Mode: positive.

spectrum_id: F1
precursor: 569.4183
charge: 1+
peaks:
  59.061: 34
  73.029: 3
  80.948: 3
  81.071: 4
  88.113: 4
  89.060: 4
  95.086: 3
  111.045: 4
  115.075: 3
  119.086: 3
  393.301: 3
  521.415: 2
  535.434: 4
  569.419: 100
Formula candidates: C31H57N2O7+ (80% of fragment height). Losses from the precursor: H2S to 535.434. Small ions: 119.086 C9H11+, 95.086 C7H11+, 89.060 C4H9O2+, 88.113 C5H14N+, 81.071 C6H9+, 73.029 C3H5O2+, 59.061 C2H7N2+. Retention 7.0 min.

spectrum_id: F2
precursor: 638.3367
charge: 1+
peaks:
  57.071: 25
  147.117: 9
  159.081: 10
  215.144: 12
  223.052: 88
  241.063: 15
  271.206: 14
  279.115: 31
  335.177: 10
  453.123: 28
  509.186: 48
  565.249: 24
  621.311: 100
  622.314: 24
[M+NH4]+ of C33H50O7P2; best candidate, uncertain: CC(C)(C)c1ccc(OP2OCC3(CO2)COP(=O)(Oc2ccc(C(C)(C)C)cc2C(C)(C)C)OC3)c(C(C)(C)C)c1. Retention 7.0 min.
Ranked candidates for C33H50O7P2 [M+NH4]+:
- 55% CC(C)(C)c1ccc(OP2OCC3(CO2)COP(=O)(Oc2ccc(C(C)(C)C)cc2C(C)(C)C)OC3)c(C(C)(C)C)c1
- 45% none of these
Peak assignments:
- 57.071 = C4H9+
- 147.117 = C11H15+
- 159.081 = C11H11O+
- 215.144 = C15H19O+
- 241.063 = C11H14O4P+
- 271.206 = C19H27O+
- 453.123 = C21H27O7P2+
- 509.186 = C25H35O7P2+
- 565.249 = C29H43O7P2+ loss of C4H11N
- 621.311 = C33H51O7P2+ loss of NH3

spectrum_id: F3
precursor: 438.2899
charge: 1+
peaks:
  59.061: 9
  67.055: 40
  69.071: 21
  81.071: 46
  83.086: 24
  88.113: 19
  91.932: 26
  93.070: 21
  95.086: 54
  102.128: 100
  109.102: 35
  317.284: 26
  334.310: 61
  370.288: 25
Small ions: 109.102 C8H13+, 102.128 C6H16N+, 95.086 C7H11+, 93.070 C7H9+, 88.113 C5H14N+, 83.086 C6H11+, 81.071 C6H9+, 69.071 C5H9+, 67.055 C5H7+, 59.061 C2H7N2+. Retention 7.0 min.

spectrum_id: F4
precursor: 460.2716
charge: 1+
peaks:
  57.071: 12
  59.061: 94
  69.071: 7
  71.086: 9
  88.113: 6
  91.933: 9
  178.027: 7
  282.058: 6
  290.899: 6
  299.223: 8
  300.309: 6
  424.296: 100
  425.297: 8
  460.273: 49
Losses from the precursor: HCl to 424.296. Small ions: 88.113 C5H14N+, 71.086 C5H11+, 69.071 C5H9+, 59.061 C2H7N2+, 57.071 C4H9+. Retention 7.0 min.

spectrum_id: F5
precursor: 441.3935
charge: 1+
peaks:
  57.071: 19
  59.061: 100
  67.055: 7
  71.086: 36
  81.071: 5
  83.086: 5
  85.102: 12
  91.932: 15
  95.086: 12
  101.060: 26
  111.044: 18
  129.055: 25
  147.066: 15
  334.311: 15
Ion C27H53O4+, likely [M+H]+ of C27H52O4; structure open. Class: Fatty Acyls. Retention 7.0 min.
Ranked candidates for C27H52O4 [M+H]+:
- 14% CCCCCCCCCCCCCOC(=O)CCCCC(=O)OCCCCCCCC (in silico)
- 86% none of these
Peak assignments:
- 57.071 = C4H9+
- 67.055 = C5H7+
- 71.086 = C5H11+
- 81.071 = C6H9+
- 83.086 = C6H11+
- 85.102 = C6H13+
- 95.086 = C7H11+
- 101.060 = C5H9O2+
- 111.044 = C6H7O2+
- 129.055 = C6H9O3+
- 147.066 = C6H11O4+

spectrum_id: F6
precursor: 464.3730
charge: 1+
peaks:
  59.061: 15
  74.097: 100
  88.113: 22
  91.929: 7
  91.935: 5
Ion formula probably C28H50NO4+. A better scan would help confirm this. Retention 7.0 min.
Peak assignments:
- 74.097 = C4H12N+
- 88.113 = C5H14N+

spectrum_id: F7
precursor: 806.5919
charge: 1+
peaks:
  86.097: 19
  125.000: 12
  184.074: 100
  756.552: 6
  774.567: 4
A weak lead: PC 35:1;O2, C43H84NO10P, [M+H]+. Retention 7.1 min.
Peak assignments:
- 86.097 = C5H12N+
- 125.000 = C2H6O4P+
- 756.552 = C42H79NO8P+ loss of CH6O2
- 774.567 = C42H81NO9P+ loss of CH4O

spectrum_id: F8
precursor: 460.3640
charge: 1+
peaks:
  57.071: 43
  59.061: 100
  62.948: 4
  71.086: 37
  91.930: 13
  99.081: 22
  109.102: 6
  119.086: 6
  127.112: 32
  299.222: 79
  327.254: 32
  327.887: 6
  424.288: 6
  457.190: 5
Ion formula C25H50NO6+; adduct and structure open. Class: Glycerolipids. Retention 7.1 min.
Peak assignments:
- 57.071 = C4H9+
- 71.086 = C5H11+
- 99.081 = C6H11O+
- 109.102 = C8H13+
- 119.086 = C9H11+
- 127.112 = C8H15O+
- 299.222 = C17H31O4+
- 327.254 = C19H35O4+

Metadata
Organism: Homo sapiens
Mass spectrometer: Q-Exactive
Preparation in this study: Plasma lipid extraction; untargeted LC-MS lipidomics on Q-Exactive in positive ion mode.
Method: positive mode LC-MS, Q-Exactive
Clinical group: early-stage lung cancer
Material: plasma
Project: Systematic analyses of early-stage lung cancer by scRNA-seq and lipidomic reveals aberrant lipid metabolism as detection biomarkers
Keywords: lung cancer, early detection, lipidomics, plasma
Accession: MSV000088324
